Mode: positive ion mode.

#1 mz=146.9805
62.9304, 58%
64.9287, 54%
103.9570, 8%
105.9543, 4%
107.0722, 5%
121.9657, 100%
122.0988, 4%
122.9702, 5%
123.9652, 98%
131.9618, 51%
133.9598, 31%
Likely inorganic or metal-containing ion. (p = 0.80). RT 729 s.

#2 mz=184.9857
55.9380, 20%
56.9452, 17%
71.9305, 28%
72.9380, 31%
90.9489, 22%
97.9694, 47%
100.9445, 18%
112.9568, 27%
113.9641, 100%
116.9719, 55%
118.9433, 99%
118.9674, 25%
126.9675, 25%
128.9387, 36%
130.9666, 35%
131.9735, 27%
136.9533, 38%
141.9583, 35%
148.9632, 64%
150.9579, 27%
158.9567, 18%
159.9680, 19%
Likely inorganic or metal-containing ion. (p = 0.80). RT 736 s.

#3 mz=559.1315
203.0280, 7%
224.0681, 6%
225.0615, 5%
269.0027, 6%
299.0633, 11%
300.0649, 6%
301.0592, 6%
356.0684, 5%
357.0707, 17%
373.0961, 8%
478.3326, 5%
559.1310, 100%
Likely siloxane background ion. A better scan would help confirm this. (p = 0.93). RT 509 s.

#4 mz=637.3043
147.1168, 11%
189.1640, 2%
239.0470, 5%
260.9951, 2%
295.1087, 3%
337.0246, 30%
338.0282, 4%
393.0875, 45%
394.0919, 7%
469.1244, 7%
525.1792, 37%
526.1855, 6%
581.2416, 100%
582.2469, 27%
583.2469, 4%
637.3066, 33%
Tentative composition C33H51O8P2+. (p = 0.58). RT 498 s.
Ranked candidates for C33H50O8P2 [M+H]+: 0.47 CC(C)(C)c1ccc(OP2(=O)OCC3(CO2)COP(=O)(Oc2ccc(C(C)(C)C)cc2C(C)(C)C)OC3)c(C(C)(C)C)c1; 0.53 other
Peaks: 637.3066 C33H51O8P2+ precursor; 581.2416 C29H43O8P2+ (loss of C4H8); 525.1792 C25H35O8P2+; 393.0875 C15H23O8P2+; 147.1168 C11H15+

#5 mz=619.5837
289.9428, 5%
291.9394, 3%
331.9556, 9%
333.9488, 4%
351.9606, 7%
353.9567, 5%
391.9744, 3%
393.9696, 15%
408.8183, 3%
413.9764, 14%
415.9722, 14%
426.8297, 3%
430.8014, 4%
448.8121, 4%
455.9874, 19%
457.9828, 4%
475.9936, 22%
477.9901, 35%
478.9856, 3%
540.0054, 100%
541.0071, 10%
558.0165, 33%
Likely inorganic or metal-containing ion. (p = 0.80). RT 16 s.

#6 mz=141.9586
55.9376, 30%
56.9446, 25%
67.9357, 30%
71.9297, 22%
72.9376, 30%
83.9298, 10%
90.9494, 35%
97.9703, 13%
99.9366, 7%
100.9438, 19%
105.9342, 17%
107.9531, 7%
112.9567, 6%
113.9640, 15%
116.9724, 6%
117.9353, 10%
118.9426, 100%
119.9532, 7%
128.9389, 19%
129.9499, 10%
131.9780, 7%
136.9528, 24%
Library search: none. Formula: undetermined. Mass differences fit CO to 113.9640, CO2 to 97.9703. RT 737 s.

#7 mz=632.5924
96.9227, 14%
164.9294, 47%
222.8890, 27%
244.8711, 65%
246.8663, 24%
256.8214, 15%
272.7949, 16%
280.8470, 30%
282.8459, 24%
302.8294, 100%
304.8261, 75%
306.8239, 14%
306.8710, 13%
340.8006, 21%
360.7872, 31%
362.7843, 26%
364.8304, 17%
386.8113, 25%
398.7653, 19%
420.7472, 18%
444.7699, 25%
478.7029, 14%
Likely inorganic or metal-containing ion. (p = 0.80). RT 14 s.

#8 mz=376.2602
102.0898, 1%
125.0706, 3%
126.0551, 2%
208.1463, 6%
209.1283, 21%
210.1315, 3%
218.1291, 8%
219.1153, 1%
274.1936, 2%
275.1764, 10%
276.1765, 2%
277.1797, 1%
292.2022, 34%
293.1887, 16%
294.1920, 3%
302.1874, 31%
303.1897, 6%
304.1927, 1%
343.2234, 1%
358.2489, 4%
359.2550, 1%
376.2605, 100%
Likely CC(C)(C)C(=O)Nc1cc(NC(=O)C(C)(C)C)cc(NC(=O)C(C)(C)C)c1 (C21H33N3O3, [M+H]+). Likely class: Benzene and substituted derivatives. (p = 0.70). RT 336 s.
Ranked candidates for C21H33N3O3 [M+H]+: 0.70 CC(C)(C)C(=O)Nc1cc(NC(=O)C(C)(C)C)cc(NC(=O)C(C)(C)C)c1; 0.30 other
Peaks: 376.2605 C21H34N3O3+ precursor; 358.2489 C21H32N3O2+ (loss of H2O); 302.1874 C17H24N3O2+ (loss of C4H10O); 292.2022 C16H26N3O2+ (piece *Nc1cc(NC(=O)C(C)(C)C)cc(NC(=O)C(C)(C)C)c1); 276.1765 C20H22N+; 275.1764 C16H23N2O2+ (piece *c1cc(NC(=O)C(C)(C)C)cc(NC(=O)C(C)(C)C)c1); 218.1291 C12H16N3O+; 209.1283 C11H17N2O2+; 126.0551 C6H8NO2+; 125.0706 C6H9N2O+

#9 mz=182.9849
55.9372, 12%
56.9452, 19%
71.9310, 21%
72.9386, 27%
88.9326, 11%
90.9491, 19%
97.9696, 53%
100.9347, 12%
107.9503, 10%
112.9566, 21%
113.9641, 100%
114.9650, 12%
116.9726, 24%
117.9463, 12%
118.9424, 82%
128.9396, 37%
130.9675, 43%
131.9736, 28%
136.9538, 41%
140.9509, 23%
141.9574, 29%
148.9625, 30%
Likely inorganic or metal-containing ion. (p = 0.80). RT 742 s.

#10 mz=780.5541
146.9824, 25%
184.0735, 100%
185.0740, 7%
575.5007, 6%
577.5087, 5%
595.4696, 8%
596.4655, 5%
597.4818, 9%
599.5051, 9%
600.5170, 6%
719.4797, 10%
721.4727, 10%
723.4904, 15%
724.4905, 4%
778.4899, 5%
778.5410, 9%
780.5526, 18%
Tentative composition C42H80NNaO8P+. Likely class: Glycerophospholipids. (p = 0.62). RT 523 s.
Peaks: 780.5526 C42H80NNaO8P+ precursor; 724.4905 C38H72NNaO8P+ (loss of C4H8); 723.4904 C39H73NaO8P+ (loss of C3H7N); 146.9824 C2H5NaO4P+

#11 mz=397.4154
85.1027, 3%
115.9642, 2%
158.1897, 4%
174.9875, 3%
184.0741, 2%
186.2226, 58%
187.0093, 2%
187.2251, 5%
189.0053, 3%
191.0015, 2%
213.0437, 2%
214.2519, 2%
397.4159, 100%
[M+H]+ of C25H52N2O; a weak lead is 1,3-didodecylurea, CCCCCCCCCCCCNC(=O)NCCCCCCCCCCCC or something close to it. Likely class: Organic carbonic acids and derivatives. (p = 0.65). RT 586 s.
Ranked candidates for C25H52N2O [M+H]+: 0.65 1,3-didodecylurea, CCCCCCCCCCCCNC(=O)NCCCCCCCCCCCC; 0.35 other
Peaks: 397.4159 C25H53N2O+ precursor; 186.2226 C12H28N+; 158.1897 C10H24N+; 85.1027 C6H13+

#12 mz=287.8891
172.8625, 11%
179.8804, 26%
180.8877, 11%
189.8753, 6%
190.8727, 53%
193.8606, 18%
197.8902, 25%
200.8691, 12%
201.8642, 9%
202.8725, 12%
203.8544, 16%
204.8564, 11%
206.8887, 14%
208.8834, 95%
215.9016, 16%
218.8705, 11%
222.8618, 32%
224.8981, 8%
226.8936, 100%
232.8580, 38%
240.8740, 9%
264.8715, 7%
Likely inorganic or metal-containing ion. (p = 0.80). RT 738 s.

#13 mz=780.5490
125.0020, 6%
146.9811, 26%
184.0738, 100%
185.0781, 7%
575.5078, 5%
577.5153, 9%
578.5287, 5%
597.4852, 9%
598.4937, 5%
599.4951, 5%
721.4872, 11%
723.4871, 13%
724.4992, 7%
Tentative composition C42H80NNaO8P+. Likely class: Glycerophospholipids. (p = 0.62). RT 489 s.
Peaks: 146.9811 C2H5NaO4P+

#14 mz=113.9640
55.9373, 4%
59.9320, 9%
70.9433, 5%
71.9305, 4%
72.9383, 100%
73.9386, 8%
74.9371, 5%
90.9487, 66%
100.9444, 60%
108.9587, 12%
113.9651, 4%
Likely inorganic or metal-containing ion. (p = 0.80). RT 737 s.

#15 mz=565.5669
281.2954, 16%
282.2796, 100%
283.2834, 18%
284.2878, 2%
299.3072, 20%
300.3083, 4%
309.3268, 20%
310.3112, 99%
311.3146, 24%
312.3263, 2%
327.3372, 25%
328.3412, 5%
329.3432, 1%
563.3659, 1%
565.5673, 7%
Likely N-[2-(hexadecanoylamino)ethyl]octadecanamide, CCCCCCCCCCCCCCCCCC(=O)NCCNC(=O)CCCCCCCCCCCCCCC or a close isomer (C36H72N2O2, [M+H]+). Likely class: Fatty Acyls. (p = 0.73). RT 579 s.
Ranked candidates for C36H72N2O2 [M+H]+: 0.73 N-[2-(hexadecanoylamino)ethyl]octadecanamide, CCCCCCCCCCCCCCCCCC(=O)NCCNC(=O)CCCCCCCCCCCCCCC; 0.27 other
Peaks: 565.5673 C36H73N2O2+ precursor; 327.3372 C20H43N2O+; 310.3112 C20H40NO+; 309.3268 C20H41N2+; 299.3072 C18H39N2O+; 282.2796 C18H36NO+; 281.2954 C18H37N2+

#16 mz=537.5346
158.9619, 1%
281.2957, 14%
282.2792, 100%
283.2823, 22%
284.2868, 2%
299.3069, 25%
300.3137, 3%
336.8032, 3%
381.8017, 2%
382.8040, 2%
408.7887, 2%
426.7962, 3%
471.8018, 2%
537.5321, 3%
[M+H]+ of C34H68N2O2; a weak lead is N-[2-(hexadecanoylamino)ethyl]hexadecanamide, CCCCCCCCCCCCCCCC(=O)NCCNC(=O)CCCCCCCCCCCCCCC or something close to it. Likely class: Fatty Acyls. (p = 0.68). RT 683 s.
Ranked candidates for C34H68N2O2 [M+H]+: 0.68 N-[2-(hexadecanoylamino)ethyl]hexadecanamide, CCCCCCCCCCCCCCCC(=O)NCCNC(=O)CCCCCCCCCCCCCCC; 0.32 other
Peaks: 537.5321 C34H69N2O2+ precursor; 299.3069 C18H39N2O+; 282.2792 C18H36NO+; 281.2957 C18H37N2+

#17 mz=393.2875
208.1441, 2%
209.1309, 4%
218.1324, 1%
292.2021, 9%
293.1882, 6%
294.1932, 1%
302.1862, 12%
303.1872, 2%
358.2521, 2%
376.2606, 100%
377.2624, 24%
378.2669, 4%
[M+NH4]+ of C21H33N3O3; best candidate, uncertain: CC(C)(C)C(=O)Nc1cc(NC(=O)C(C)(C)C)cc(NC(=O)C(C)(C)C)c1. Likely class: Benzene and substituted derivatives. (p = 0.67). RT 335 s.
Ranked candidates for C21H33N3O3 [M+NH4]+: 0.67 CC(C)(C)C(=O)Nc1cc(NC(=O)C(C)(C)C)cc(NC(=O)C(C)(C)C)c1; 0.05 N-[3,5-bis(2-methylbutanoylamino)phenyl]-2-methylbutanamide, CCC(C)C(=O)Nc1cc(NC(=O)C(C)CC)cc(NC(=O)C(C)CC)c1; 0.28 other
Peaks: 376.2606 C21H34N3O3+ (loss of NH3); 293.1882 C16H25N2O3+; 292.2021 C16H26N3O2+

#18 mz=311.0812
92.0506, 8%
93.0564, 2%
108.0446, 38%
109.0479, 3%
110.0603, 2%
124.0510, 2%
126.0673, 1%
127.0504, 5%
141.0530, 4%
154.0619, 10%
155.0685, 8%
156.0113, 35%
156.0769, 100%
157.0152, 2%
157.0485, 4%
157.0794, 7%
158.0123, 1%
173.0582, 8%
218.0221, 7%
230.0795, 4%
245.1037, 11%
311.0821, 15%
Likely Sulfadimethoxine, COc1cc(NS(=O)(=O)c2ccc(N)cc2)nc(OC)n1 (C12H14N4O4S, [M+H]+). Likely class: Benzene and substituted derivatives. (p = 0.79). RT 233 s.
Ranked candidates for C12H14N4O4S [M+H]+: 0.79 Sulfadimethoxine, COc1cc(NS(=O)(=O)c2ccc(N)cc2)nc(OC)n1; 0.09 sulphamoprine, COc1cc(OC)nc(NS(=O)(=O)c2ccc(N)cc2)n1; 0.05 Sulfadoxine, COc1ncnc(NS(=O)(=O)c2ccc(N)cc2)c1OC; 0.07 other
Peaks: 311.0821 C12H15N4O4S+ precursor; 245.1037 C12H13N4O2+ (loss of H2O2S); 156.0769 C6H10N3O2+ (piece *Nc1cc(OC)nc(OC)n1); 156.0113 C6H6NO2S+ (piece *S(=O)(=O)c1ccc(N)cc1); 154.0619 C6H8N3O2+ (piece *Nc1cc(OC)nc(OC)n1); 127.0504 C5H7N2O2+; 108.0446 C6H6NO+; 92.0506 C6H6N+ (piece *c1ccc(N)cc1)

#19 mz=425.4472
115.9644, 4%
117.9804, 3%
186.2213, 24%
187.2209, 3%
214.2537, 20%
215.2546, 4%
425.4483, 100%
Likely 1-dodecyl-3-tetradecylurea, CCCCCCCCCCCCCCNC(=O)NCCCCCCCCCCCC or a close isomer (C27H56N2O, [M+H]+). Likely class: Organic carbonic acids and derivatives. (p = 0.74). RT 619 s.
Ranked candidates for C27H56N2O [M+H]+: 0.74 1-dodecyl-3-tetradecylurea, CCCCCCCCCCCCCCNC(=O)NCCCCCCCCCCCC; 0.26 other
Peaks: 425.4483 C27H57N2O+ precursor; 214.2537 C14H32N+; 186.2213 C12H28N+

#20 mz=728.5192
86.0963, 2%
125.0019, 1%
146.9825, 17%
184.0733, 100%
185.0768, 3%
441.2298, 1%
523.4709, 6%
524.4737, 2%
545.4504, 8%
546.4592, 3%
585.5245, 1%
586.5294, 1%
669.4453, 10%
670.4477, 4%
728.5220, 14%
Tentative composition C38H76NNaO8P+. Likely class: Glycerophospholipids. (p = 0.87). RT 562 s.
Peaks: 728.5220 C38H76NNaO8P+ precursor; 669.4453 C35H67NaO8P+ (loss of C3H9N); 146.9825 C2H5NaO4P+

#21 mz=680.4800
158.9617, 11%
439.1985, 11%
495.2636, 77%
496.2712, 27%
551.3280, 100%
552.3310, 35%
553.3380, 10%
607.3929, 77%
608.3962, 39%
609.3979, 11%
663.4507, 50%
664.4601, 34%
Likely Tris(2,4-di-tert-butylphenyl)phosphate, CC(C)(C)c1ccc(OP(=O)(Oc2ccc(C(C)(C)C)cc2C(C)(C)C)Oc2ccc(C(C)(C)C)cc2C(C)(C)C)c(C(C)(C)C)c1 (C42H63O4P, [M+NH4]+). Likely class: Organic phosphoric acids and derivatives. (p = 0.75). RT 685 s.
Ranked candidates for C42H63O4P [M+NH4]+: 0.75 Tris(2,4-di-tert-butylphenyl)phosphate, CC(C)(C)c1ccc(OP(=O)(Oc2ccc(C(C)(C)C)cc2C(C)(C)C)Oc2ccc(C(C)(C)C)cc2C(C)(C)C)c(C(C)(C)C)c1; 0.25 other
Peaks: 663.4507 C42H64O4P+ (loss of NH3); 607.3929 C38H56O4P+ (loss of C4H11N); 551.3280 C34H48O4P+; 495.2636 C30H40O4P+

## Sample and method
Organism: Mus musculus
Instrument: maXis
Study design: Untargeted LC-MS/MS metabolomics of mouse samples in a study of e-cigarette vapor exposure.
This injection: method: C18 reversed-phase UHPLC, positive mode, maXis Impact; extract: methanol
Dataset: SEED - - E-cig
